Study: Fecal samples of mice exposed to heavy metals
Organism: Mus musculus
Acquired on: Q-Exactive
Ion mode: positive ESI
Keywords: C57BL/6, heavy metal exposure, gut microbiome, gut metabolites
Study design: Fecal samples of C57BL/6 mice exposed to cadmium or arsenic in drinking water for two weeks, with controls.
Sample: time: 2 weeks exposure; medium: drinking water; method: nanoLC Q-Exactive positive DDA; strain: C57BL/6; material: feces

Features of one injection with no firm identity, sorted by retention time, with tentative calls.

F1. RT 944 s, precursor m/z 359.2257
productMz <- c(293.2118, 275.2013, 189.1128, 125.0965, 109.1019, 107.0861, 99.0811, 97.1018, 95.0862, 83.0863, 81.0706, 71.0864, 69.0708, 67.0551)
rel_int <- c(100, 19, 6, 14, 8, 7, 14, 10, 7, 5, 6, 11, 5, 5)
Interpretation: Candidate ion formulas, none certain: C19H35O4S+, score 0.51. Top candidate: [M+H]+ of C19H34O4S. Assuming C19H35O4S+: peaks explained: 293.2118 C18H29O3+, 275.2013 C18H27O2+, 189.1128 C9H17O4+, 125.0965 C8H13O+, 109.1019 C8H13+, 107.0861 C8H11+, 99.0811 C6H11O+, 97.1018 C7H13+, 95.0862 C7H11+, 83.0863 C6H11+, 81.0706 C6H9+, 71.0864 C5H11+, 69.0708 C5H9+, 67.0551 C5H7+. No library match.

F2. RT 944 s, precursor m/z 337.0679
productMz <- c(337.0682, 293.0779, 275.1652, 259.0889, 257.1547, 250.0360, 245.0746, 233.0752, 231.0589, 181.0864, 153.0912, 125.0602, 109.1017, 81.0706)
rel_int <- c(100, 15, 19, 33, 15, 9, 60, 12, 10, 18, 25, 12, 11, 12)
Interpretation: Losses from the precursor: CO2 to 293.0779. Fragments with one fitting formula: 125.0602 C7H9O2+, 109.1017 C8H13+, 81.0706 C6H9+. Formula: undetermined. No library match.

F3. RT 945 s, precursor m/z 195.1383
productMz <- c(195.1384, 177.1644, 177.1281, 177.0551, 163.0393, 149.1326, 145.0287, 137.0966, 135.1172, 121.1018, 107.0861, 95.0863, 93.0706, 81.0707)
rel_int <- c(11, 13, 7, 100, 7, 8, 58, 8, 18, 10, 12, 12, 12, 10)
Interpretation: C12H19O2+; most likely C12H18O2 as [M+H]+. No structure assigned. Much of the strong signal is not assigned to this ion.

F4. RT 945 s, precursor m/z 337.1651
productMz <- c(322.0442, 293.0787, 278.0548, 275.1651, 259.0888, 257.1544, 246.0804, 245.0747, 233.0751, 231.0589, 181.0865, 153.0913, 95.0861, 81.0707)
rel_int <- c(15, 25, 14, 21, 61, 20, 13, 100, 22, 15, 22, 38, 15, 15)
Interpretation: Tentative composition C18H25O6+. A better scan would help confirm this.

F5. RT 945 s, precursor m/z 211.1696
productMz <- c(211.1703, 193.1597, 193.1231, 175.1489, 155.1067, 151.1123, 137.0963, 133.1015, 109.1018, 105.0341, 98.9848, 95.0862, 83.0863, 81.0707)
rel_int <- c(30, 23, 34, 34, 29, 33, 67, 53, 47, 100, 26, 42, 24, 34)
annotation <- c("precursor", "C13H21O+", NA, "C13H19+", "C9H15O2+", "C10H15O+", "C9H13O+", "C10H13+", "C8H13+", NA, NA, "C7H11+", "C6H11+", "C6H9+")
Interpretation: The ion is C13H23O2+.

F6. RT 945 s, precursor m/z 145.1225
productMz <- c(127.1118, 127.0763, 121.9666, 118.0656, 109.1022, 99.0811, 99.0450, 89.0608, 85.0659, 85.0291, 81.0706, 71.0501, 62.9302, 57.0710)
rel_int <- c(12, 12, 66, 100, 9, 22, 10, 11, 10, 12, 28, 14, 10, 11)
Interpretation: C8H17O2+; most likely C8H16O2 as [M+H]+. No structure assigned. Much of the strong signal is not assigned to this ion.

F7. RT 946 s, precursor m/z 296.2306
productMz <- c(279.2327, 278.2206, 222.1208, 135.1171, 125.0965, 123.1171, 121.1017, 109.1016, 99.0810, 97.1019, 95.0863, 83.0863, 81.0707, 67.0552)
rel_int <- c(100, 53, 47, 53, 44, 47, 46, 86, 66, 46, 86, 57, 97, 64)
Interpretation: Tentative composition C18H31O3+. The selected precursor is its M+1 isotope peak.

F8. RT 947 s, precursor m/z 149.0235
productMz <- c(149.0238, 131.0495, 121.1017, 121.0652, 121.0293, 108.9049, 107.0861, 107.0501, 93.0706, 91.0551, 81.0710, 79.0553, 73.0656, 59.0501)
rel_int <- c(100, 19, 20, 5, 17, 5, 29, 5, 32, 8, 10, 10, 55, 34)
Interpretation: The ion is C8H5O3+. A better scan would help confirm this.

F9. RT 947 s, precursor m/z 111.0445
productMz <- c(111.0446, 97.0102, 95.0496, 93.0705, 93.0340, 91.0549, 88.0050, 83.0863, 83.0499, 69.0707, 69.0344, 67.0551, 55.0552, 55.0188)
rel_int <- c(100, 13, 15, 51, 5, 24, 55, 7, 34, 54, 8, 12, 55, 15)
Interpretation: C6H7O2+; most likely C6H6O2 as [M+H]+. No structure assigned.

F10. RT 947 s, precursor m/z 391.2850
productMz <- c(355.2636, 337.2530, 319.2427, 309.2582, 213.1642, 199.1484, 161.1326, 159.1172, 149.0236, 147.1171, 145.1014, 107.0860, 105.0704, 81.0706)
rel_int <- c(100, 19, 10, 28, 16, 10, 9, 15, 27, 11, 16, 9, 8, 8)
annotation <- c("C24H35O2+", "C24H33O+", "C24H31+", "C23H33+", "C16H21+", "C15H19+", "C12H17+", "C12H15+", "C8H5O3+", "C11H15+", "C11H13+", "C8H11+", "C8H9+", "C6H9+")
Interpretation: [M+H]+ of C24H38O4; probably 12-Ketolithocholic acid, CC(CCC(=O)O)C1CCC2C3CCC4CC(O)CCC4(C)C3CC(=O)C12C or a near isomer. Class: Steroids and steroid derivatives.
Ranked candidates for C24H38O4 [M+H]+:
12-Ketolithocholic acid, CC(CCC(=O)O)C1CCC2C3CCC4CC(O)CCC4(C)C3CC(=O)C12C (28%)
3beta-Hydroxy-11-oxo-5beta-cholan-24-oic Acid, CC(CCC(=O)O)C1CCC2C3CCC4CC(O)CCC4(C)C3C(=O)CC12C (12%)
3alpha,7beta-Dihydroxy-5beta-chol-22-en-24-oic Acid, CC(C=CC(=O)O)C1CCC2C3C(O)CC4CC(O)CCC4(C)C3CCC12C (6%)
7beta-Hydroxy-12-oxo-5beta-cholan-24-oic Acid, CC(CCC(=O)O)C1CCC2C3C(O)CC4CCCCC4(C)C3CC(=O)C12C (5%)
other (49%)

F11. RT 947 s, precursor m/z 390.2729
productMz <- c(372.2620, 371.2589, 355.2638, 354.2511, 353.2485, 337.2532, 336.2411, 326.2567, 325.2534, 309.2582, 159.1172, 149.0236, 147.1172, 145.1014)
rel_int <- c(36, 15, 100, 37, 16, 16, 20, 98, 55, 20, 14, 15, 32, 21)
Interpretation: The ion is C24H37O4+. The selected precursor is its M+1 isotope peak.

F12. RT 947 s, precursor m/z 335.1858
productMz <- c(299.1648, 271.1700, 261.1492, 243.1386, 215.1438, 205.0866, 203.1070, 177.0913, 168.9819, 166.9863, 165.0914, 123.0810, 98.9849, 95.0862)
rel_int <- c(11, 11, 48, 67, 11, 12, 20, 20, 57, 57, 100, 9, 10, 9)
annotation <- c("C19H23O3+", "C18H23O2+", "C16H21O3+", "C16H19O2+", "C15H19O+", "C12H13O3+", "C13H15O2+", "C11H13O2+", NA, NA, "C10H13O2+", "C8H11O+", NA, "C7H11+")
Interpretation: C19H27O5+; most likely C19H26O5 as [M+H]+. No structure assigned. Class: Benzopyrans.

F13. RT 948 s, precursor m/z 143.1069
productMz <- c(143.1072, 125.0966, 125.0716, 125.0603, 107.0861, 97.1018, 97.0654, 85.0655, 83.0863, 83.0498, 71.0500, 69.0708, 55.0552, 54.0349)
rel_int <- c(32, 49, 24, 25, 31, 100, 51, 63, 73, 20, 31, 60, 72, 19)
annotation <- c("precursor", "C8H13O+", NA, NA, "C8H11+", "C7H13+", "C6H9O+", "C5H9O+", "C6H11+", "C5H7O+", "C4H7O+", "C5H9+", "C4H7+", NA)
Interpretation: C8H15O2+; most likely C8H14O2 as [M+H]+. No structure assigned.

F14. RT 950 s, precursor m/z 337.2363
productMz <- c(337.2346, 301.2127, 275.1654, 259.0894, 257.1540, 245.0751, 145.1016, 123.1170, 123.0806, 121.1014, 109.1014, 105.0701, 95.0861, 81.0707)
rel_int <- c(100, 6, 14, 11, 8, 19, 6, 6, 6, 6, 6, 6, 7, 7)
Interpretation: Fragments with one fitting formula: 145.1016 C11H13+, 123.1170 C9H15+, 121.1014 C9H13+, 109.1014 C8H13+, 105.0701 C8H9+, 95.0861 C7H11+, 81.0707 C6H9+. Formula: undetermined. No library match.

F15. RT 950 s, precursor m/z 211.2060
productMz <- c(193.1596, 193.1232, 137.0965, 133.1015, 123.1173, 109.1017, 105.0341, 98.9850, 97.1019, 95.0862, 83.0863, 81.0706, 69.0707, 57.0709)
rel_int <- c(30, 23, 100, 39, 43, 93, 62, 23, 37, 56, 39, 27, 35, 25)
annotation <- c(NA, NA, NA, NA, "C9H15+", "C8H13+", NA, NA, "C7H13+", "C7H11+", "C6H11+", "C6H9+", "C5H9+", "C4H9+")
Interpretation: C14H27O+; most likely C14H26O as [M+H]+. No structure assigned.

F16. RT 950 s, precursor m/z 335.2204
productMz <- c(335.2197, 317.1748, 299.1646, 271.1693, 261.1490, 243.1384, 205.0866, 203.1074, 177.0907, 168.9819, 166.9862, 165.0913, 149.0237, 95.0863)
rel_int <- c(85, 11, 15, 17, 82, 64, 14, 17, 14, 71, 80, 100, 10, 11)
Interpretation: Fragments with one fitting formula: 95.0863 C7H11+. Formula: undetermined. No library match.

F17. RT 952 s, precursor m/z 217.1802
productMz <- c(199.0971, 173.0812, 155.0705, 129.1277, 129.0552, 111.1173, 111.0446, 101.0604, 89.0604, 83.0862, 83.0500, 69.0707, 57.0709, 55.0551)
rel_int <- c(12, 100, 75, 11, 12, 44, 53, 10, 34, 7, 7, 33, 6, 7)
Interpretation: C12H25O3+; most likely C12H24O3 as [M+H]+. No structure assigned.

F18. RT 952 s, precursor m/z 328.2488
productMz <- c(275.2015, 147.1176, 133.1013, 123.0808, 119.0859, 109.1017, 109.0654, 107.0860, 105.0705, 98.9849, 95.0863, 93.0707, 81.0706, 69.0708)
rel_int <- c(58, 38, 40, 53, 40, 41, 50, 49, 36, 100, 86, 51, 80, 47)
annotation <- c("C18H27O2+", "C11H15+", "C10H13+", "C8H11O+", "C9H11+", "C8H13+", "C7H9O+", "C8H11+", "C8H9+", NA, "C7H11+", "C7H9+", "C6H9+", "C5H9+")
Interpretation: C18H34NO4+; most likely C18H30O4 as [M+NH4]+. No structure assigned.

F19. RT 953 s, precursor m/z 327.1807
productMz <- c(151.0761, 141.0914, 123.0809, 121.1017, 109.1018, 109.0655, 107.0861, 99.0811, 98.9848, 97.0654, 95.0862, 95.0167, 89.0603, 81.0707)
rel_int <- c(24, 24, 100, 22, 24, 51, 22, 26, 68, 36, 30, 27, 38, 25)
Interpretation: Fragments with one fitting formula: 121.1017 C9H13+, 109.1018 C8H13+, 109.0655 C7H9O+, 107.0861 C8H11+, 99.0811 C6H11O+, 97.0654 C6H9O+, 95.0862 C7H11+, 89.0603 C4H9O2+, 81.0707 C6H9+. Often a marker: 89.0603 (polyethylene glycol unit); isomers are possible. Formula: undetermined. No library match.

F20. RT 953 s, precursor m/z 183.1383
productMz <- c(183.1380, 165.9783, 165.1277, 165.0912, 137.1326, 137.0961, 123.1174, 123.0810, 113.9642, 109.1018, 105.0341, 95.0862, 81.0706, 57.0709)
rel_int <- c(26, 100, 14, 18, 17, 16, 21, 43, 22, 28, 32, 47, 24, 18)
annotation <- c("precursor", NA, "C11H17O+", NA, "C10H17+", "C9H13O+", "C9H15+", "C8H11O+", NA, "C8H13+", NA, "C7H11+", "C6H9+", "C4H9+")
Interpretation: C11H19O2+; most likely C11H18O2 as [M+H]+. No structure assigned.

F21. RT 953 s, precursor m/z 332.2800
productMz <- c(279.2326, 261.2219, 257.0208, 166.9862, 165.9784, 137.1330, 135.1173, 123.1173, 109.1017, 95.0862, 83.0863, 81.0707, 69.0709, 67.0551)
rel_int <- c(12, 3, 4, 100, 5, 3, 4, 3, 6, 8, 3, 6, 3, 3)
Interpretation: Tentative composition C18H38NO4+. A better scan would help confirm this. Much of the strong signal is not assigned to this ion.

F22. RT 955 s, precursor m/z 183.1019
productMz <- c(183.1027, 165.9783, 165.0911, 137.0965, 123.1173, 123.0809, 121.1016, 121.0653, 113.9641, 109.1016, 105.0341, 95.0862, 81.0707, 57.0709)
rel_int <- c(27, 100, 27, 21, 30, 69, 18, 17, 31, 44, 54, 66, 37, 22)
annotation <- c("precursor", NA, "C10H13O2+", "C9H13O+", NA, "C8H11O+", "C9H13+", "C8H9O+", NA, "C8H13+", "C7H5O+", "C7H11+", "C6H9+", "C4H9+")
Interpretation: C10H15O3+; most likely C10H14O3 as [M+H]+. No structure assigned.

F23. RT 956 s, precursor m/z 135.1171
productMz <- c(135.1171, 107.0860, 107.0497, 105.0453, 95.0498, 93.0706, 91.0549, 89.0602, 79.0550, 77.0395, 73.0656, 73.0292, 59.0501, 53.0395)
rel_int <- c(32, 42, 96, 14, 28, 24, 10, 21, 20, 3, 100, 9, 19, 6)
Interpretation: The ion is C10H15+. Much of the strong signal is not assigned to this ion.

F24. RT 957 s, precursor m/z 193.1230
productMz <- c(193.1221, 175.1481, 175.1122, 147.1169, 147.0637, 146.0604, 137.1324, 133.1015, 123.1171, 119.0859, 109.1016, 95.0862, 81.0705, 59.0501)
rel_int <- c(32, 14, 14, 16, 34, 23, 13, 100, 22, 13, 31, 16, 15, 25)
annotation <- c("precursor", NA, "C12H15O+", "C11H15+", NA, NA, "C10H17+", "C10H13+", "C9H15+", "C9H11+", "C8H13+", "C7H11+", "C6H9+", "C3H7O+")
Interpretation: C12H17O2+; most likely C12H16O2 as [M+H]+. No structure assigned.

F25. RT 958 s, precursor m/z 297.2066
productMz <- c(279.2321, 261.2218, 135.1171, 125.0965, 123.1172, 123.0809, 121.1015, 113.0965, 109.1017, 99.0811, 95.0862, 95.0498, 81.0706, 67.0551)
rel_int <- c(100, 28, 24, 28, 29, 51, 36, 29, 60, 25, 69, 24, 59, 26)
annotation <- c(NA, NA, "C10H15+", "C8H13O+", "C9H15+", "C8H11O+", "C9H13+", "C7H13O+", "C8H13+", "C6H11O+", "C7H11+", "C6H7O+", "C6H9+", "C5H7+")
Interpretation: Tentative composition C17H29O4+.

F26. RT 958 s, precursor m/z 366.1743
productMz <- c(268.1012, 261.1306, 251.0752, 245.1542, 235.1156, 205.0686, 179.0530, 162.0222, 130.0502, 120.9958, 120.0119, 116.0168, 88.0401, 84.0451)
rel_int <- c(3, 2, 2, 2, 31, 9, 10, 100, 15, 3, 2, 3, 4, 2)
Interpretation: Candidate ion formulas, none certain: C19H28NO4S+, score 0.88. Top candidate: [M+H]+ of C19H27NO4S. Assuming C19H28NO4S+: fragments: 235.1156 C14H19OS+, 205.0686 C12H13OS+, 179.0530 C10H11OS+, 162.0222 C5H8NO3S+, 130.0502 C5H8NO3+. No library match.

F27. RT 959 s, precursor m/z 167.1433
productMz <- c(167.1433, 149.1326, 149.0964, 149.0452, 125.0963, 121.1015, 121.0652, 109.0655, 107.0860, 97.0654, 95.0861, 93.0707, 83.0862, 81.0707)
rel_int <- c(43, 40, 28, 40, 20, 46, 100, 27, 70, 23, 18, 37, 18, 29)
annotation <- c("precursor", "C11H17+", NA, NA, "C8H13O+", "C9H13+", NA, "C7H9O+", "C8H11+", "C6H9O+", "C7H11+", "C7H9+", "C6H11+", "C6H9+")
Interpretation: The ion is C11H19O+.

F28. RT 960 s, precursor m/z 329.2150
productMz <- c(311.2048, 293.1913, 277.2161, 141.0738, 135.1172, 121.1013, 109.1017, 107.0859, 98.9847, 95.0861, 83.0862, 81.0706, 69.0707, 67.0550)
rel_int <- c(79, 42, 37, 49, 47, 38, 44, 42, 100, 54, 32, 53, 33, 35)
annotation <- c("C18H31O2S+", NA, "C18H29O2+", "C8H13S+", "C10H15+", "C9H13+", "C8H13+", "C8H11+", NA, "C7H11+", "C6H11+", "C6H9+", "C5H9+", "C5H7+")
Interpretation: Tentative composition C18H33O3S+. A better scan would help confirm this.

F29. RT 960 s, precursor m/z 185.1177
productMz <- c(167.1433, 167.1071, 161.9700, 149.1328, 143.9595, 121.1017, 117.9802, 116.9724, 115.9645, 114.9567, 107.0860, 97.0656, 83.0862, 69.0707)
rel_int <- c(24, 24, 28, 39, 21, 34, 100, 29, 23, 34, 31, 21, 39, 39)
annotation <- c(NA, "C10H15O2+", NA, NA, NA, "C9H13+", NA, NA, NA, NA, "C8H11+", "C6H9O+", "C6H11+", "C5H9+")
Interpretation: C10H17O3+; most likely C10H16O3 as [M+H]+. No structure assigned.
